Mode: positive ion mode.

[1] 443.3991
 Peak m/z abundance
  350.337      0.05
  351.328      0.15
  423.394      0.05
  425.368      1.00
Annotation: Ion formula probably C27H53O4+. The selected precursor is its M+2 isotope peak. Retention time: 10.8 min.

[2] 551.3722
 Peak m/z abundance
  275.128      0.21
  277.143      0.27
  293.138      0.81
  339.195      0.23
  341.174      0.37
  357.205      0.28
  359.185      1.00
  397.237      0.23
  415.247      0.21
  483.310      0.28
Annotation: Ion formula probably C35H51O5+. Class: Prenol lipids. Estimated probability 0.76. Retention time: 10.8 min.
Annotated peaks: m/z 275.128 C16H19O4+; m/z 277.143 C16H21O4+; m/z 293.138 C16H21O5+; m/z 339.195 C22H27O3+; m/z 341.174 C21H25O4+; m/z 357.205 C22H29O4+; m/z 359.185 C21H27O5+; m/z 397.237 C25H33O4+; m/z 415.247 C25H35O5+; m/z 483.310 C30H43O5+ (C5H8 lost)

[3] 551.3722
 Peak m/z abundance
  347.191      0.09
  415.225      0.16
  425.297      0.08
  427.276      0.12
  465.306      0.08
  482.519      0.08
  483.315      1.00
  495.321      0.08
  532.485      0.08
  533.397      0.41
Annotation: Ion formula probably C35H51O5+. This scan alone may not settle the call. Retention time: 10.8 min.

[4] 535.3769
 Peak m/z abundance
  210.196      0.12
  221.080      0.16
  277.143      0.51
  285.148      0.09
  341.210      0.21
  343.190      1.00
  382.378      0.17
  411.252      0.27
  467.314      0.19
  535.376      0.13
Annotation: Ion formula probably C35H51O4+. Class: Prenol lipids. Estimated probability 0.76. Retention time: 10.8 min.
Annotated peaks: m/z 221.080 C12H13O4+; m/z 277.143 C16H21O4+; m/z 285.148 C18H21O3+; m/z 341.210 C22H29O3+; m/z 343.190 C21H27O4+; m/z 411.252 C26H35O4+; m/z 467.314 C30H43O4+ (C5H8 lost); m/z 535.376 C35H51O4+ (precursor)

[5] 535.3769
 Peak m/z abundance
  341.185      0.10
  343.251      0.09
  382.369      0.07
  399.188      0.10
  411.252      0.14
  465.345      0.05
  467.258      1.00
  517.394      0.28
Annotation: Ion formula probably C35H51O4+. This scan alone may not settle the call. Some main peaks are unassigned, so the spectrum may be mixed. Retention time: 10.8 min.

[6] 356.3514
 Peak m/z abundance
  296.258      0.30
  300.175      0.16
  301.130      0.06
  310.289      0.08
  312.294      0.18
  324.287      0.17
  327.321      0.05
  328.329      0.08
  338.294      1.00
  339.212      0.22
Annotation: Ion formula probably C22H46NO2+. Retention time: 10.8 min.

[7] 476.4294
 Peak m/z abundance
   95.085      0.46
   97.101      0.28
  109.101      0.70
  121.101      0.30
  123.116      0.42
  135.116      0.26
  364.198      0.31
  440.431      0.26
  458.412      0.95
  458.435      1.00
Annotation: Small ions: 135.116 C10H15+, 123.116 C9H15+, 121.101 C9H13+, 109.101 C8H13+, 97.101 C7H13+, 95.085 C7H11+. Retention time: 10.8 min.

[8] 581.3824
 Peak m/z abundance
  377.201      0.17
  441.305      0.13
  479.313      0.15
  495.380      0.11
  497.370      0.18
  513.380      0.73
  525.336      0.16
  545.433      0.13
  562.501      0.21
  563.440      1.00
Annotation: Ion formula probably C36H53O6+. This scan alone may not settle the call. Some main peaks are unassigned, so the spectrum may be mixed. Retention time: 10.8 min.

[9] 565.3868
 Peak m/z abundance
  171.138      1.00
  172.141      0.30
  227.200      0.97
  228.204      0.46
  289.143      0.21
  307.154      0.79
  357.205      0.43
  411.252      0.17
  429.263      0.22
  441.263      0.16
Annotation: Ion formula probably C36H53O5+. Estimated probability 0.74. Retention time: 10.8 min.
Annotated peaks: m/z 171.138 C10H19O2+; m/z 227.200 C14H27O2+; m/z 289.143 C17H21O4+; m/z 307.154 C17H23O5+; m/z 357.205 C22H29O4+; m/z 411.252 C26H35O4+; m/z 429.263 C26H37O5+; m/z 441.263 C27H37O5+

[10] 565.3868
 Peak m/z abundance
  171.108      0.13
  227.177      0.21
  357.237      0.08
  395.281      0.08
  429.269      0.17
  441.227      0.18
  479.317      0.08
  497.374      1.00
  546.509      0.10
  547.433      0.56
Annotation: Ion formula probably C36H53O5+. This scan alone may not settle the call. Some main peaks are unassigned, so the spectrum may be mixed. Retention time: 10.9 min.

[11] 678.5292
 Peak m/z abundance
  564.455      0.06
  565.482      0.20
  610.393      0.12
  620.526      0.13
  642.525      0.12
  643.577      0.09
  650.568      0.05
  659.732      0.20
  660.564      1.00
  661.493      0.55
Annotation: Likely inorganic or metal-containing ion. Estimated probability 0.65. Retention time: 10.9 min.

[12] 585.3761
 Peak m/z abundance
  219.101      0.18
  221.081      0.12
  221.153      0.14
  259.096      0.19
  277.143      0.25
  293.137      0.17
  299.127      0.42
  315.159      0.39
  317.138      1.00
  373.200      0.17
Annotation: Ion formula probably C35H53O7+. Estimated probability 0.78. Retention time: 10.9 min.
Annotated peaks: m/z 219.101 C13H15O3+; m/z 221.081 C12H13O4+; m/z 221.153 C14H21O2+; m/z 259.096 C15H15O4+; m/z 277.143 C16H21O4+; m/z 293.137 C16H21O5+; m/z 299.127 C18H19O4+; m/z 315.159 C19H23O4+; m/z 317.138 C18H21O5+; m/z 373.200 C22H29O5+

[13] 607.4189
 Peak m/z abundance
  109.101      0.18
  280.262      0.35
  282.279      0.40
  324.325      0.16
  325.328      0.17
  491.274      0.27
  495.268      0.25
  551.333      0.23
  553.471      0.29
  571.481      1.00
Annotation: Ion formula probably C35H59O8+. This scan alone may not settle the call. Some main peaks are unassigned, so the spectrum may be mixed. Retention time: 10.9 min.

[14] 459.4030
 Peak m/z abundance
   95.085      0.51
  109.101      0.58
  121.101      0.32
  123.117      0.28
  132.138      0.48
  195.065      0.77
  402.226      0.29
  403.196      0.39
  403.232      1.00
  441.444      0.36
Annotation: Ion formula probably C27H55O5+. This scan alone may not settle the call. Retention time: 10.9 min.

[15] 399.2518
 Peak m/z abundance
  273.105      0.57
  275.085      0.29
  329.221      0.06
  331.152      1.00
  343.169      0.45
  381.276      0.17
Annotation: The ion is C25H35O4+. This scan alone may not settle the call. Some main peaks are unassigned, so the spectrum may be mixed. Retention time: 10.9 min.

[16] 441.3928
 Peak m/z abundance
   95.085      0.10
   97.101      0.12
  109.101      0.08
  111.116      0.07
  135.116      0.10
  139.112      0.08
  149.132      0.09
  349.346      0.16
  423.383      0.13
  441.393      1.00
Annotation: Tentatively the lipid MG 24:1 (C27H52O4, [M+H]+). Estimated probability 0.67. Retention time: 10.9 min.
Annotated peaks: m/z 95.085 C7H11+; m/z 97.101 C7H13+; m/z 109.101 C8H13+; m/z 111.116 C8H15+; m/z 135.116 C10H15+; m/z 139.112 C9H15O+; m/z 149.132 C11H17+; m/z 349.346 C24H45O+ (C3H8O3 lost); m/z 423.383 C27H51O3+ (H2O lost); m/z 441.393 C27H53O4+ (precursor)

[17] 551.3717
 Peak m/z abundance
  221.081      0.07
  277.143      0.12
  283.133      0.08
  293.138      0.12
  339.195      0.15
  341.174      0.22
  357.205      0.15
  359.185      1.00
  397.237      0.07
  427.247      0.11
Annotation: C35H51O5+; most likely C35H50O5 as [M+H]+. No structure assigned. Estimated probability 0.74. Retention time: 10.9 min.
Annotated peaks: m/z 221.081 C12H13O4+; m/z 277.143 C16H21O4+; m/z 283.133 C18H19O3+; m/z 293.138 C16H21O5+; m/z 339.195 C22H27O3+; m/z 341.174 C21H25O4+; m/z 357.205 C22H29O4+; m/z 359.185 C21H27O5+; m/z 397.237 C25H33O4+; m/z 427.247 C26H35O5+

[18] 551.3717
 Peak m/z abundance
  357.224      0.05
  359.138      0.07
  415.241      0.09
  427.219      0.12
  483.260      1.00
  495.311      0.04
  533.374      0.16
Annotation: Ion formula probably C35H51O5+. This scan alone may not settle the call. Some main peaks are unassigned, so the spectrum may be mixed. Retention time: 10.9 min.

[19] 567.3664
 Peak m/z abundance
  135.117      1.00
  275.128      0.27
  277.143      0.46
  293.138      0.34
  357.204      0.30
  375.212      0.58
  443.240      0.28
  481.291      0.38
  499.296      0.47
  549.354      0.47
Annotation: Small ions: 135.117 C10H15+. Retention time: 10.9 min.

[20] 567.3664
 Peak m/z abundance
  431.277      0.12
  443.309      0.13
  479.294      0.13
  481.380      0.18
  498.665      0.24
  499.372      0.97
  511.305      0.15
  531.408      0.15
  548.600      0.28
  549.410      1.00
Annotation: Ion formula probably C35H51O6+. This scan alone may not settle the call. Some main peaks are unassigned, so the spectrum may be mixed. Retention time: 10.9 min.

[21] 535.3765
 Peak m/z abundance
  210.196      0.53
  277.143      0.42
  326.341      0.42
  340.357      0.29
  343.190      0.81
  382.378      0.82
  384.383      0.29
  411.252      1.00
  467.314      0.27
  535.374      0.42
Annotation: Ion formula probably C35H51O4+. Class: Prenol lipids. This scan alone may not settle the call. Estimated probability 0.75. Retention time: 11.0 min.
Annotated peaks: m/z 277.143 C16H21O4+; m/z 343.190 C21H27O4+; m/z 411.252 C26H35O4+; m/z 467.314 C30H43O4+ (C5H8 lost); m/z 535.374 C35H51O4+ (precursor)

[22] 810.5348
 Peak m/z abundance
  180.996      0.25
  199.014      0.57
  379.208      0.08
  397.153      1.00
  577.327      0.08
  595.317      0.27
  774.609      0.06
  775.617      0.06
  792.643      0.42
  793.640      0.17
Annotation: The ion is C44H76NO12+. This scan alone may not settle the call. Retention time: 11.0 min.

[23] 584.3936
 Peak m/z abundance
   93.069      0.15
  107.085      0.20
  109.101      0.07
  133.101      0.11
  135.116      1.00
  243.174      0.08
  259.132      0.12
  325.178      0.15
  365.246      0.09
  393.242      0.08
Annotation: Ion formula probably C35H54NO6+. This ion alone may not settle the call. Estimated probability 0.60. Retention time: 11.0 min.
Annotated peaks: m/z 93.069 C7H9+; m/z 107.085 C8H11+; m/z 109.101 C8H13+; m/z 133.101 C10H13+; m/z 135.116 C10H15+; m/z 243.174 C17H23O+; m/z 259.132 C16H19O3+; m/z 325.178 C21H25O3+; m/z 365.246 C25H33O2+; m/z 393.242 C26H33O3+

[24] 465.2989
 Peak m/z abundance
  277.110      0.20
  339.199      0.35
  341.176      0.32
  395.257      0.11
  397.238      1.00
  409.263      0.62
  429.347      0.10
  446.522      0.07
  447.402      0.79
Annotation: Ion formula probably C30H41O4+. This scan alone may not settle the call. Some main peaks are unassigned, so the spectrum may be mixed. Retention time: 11.1 min.

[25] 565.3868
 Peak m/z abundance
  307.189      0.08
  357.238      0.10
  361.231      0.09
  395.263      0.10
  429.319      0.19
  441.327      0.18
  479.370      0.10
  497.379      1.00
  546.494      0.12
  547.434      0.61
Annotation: Ion formula probably C36H53O5+. This scan alone may not settle the call. Retention time: 11.1 min.

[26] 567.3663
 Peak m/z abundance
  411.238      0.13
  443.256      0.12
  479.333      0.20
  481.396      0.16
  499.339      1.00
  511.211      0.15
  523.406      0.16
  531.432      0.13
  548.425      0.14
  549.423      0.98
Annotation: Ion formula probably C35H51O6+. This scan alone may not settle the call. Some main peaks are unassigned, so the spectrum may be mixed. Retention time: 11.1 min.

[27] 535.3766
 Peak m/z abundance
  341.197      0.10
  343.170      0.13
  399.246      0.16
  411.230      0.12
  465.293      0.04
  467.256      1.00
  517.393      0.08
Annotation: Ion formula probably C35H51O4+. This scan alone may not settle the call. Some main peaks are unassigned, so the spectrum may be mixed. Retention time: 11.1 min.

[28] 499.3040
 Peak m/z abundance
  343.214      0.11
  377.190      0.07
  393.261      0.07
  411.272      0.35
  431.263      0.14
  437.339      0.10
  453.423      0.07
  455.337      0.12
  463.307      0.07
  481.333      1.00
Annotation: The ion is C30H43O6+. This scan alone may not settle the call. Some main peaks are unassigned, so the spectrum may be mixed. Retention time: 11.1 min.

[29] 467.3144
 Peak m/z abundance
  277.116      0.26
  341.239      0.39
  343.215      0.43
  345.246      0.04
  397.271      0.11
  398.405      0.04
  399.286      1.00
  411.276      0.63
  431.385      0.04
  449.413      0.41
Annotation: Ion formula probably C30H43O4+. This scan alone may not settle the call. Some main peaks are unassigned, so the spectrum may be mixed. Retention time: 11.2 min.

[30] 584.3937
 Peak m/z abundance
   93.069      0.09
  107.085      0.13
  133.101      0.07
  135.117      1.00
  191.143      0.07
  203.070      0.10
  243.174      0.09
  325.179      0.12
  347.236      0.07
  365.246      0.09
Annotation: Tentative formulas, best first: C35H54NO6+ 0.76. If C35H54NO6+: fragments: 365.246 C25H33O2+, 347.236 C25H31O+, 325.179 C21H25O3+, 243.174 C17H23O+, 203.070 C12H11O3+, 191.143 C13H19O+, 135.117 C10H15+, 133.101 C10H13+, 107.085 C8H11+, 93.069 C7H9+. Retention time: 11.2 min.

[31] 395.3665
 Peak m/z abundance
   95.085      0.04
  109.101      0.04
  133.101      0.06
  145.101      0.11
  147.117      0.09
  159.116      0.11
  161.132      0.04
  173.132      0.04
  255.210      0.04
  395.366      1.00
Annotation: Ion formula probably C29H47+. Class: Steroids and steroid derivatives. Estimated probability 0.88. Retention time: 11.2 min.
Annotated peaks: m/z 95.085 C7H11+; m/z 109.101 C8H13+; m/z 133.101 C10H13+; m/z 145.101 C11H13+; m/z 147.117 C11H15+; m/z 159.116 C12H15+; m/z 161.132 C12H17+; m/z 173.132 C13H17+; m/z 255.210 C19H27+; m/z 395.366 C29H47+ (precursor)
Structure candidates, most likely first: 19% Ikshusterol, CCC(CCC(C)C1CCC2C3C(O)C=C4CC(O)CCC4(C)C3CCC12C)C(C)C as [M+H-2H2O]+; 4% Stigmast-4-ene-3,6-diol, CCC(CCC(C)C1CCC2C3CC(O)C4=CC(O)CCC4(C)C3CCC12C)C(C)C as [M+H-2H2O]+; 4% CCC(CCC(C)C1CCC2C3C=CC4=CC=CCC4(C)C3CCC12C)C(C)C as [M+H]+; 73% not listed

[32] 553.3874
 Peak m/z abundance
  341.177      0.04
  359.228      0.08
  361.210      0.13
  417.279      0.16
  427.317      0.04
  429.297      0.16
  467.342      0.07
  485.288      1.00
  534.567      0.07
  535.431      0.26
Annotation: The ion is C35H53O5+. This scan alone may not settle the call. Some main peaks are unassigned, so the spectrum may be mixed. Retention time: 11.2 min.

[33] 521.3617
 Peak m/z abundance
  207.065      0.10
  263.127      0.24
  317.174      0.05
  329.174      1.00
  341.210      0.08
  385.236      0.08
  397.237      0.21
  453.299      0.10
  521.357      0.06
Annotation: Precursor loses C5H8 to 453.299. Tentative formulas, best first: C34H49O4+ 0.80. If C34H49O4+: fragments: 453.299 C29H41O4+, 397.237 C25H33O4+, 385.236 C24H33O4+, 341.210 C22H29O3+, 329.174 C20H25O4+, 317.174 C19H25O4+, 263.127 C15H19O4+, 207.065 C11H11O4+. Retention time: 11.2 min.

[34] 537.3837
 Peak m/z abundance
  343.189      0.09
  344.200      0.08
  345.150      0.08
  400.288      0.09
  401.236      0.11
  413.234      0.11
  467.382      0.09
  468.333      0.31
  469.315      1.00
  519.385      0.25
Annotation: Ion formula probably C35H51O4+. The selected precursor is its M+2 isotope peak. Retention time: 11.2 min.

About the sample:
Source given for the study: soil microbial community
Acquired on: LTQ Orbitrap Velos Pro
Preparation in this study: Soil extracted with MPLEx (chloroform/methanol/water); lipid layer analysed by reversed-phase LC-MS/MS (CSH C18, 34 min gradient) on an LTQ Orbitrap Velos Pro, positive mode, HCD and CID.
Sample metadata: method: LC-MS/MS positive mode, reversed-phase lipidomics; material: arid grassland soil; time: 180 min after wet-up; treatment: rewetting with water to 19% gravimetric water
Project: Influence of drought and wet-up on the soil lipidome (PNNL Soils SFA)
Keywords: soil lipidomics, drought, wet-up
MassIVE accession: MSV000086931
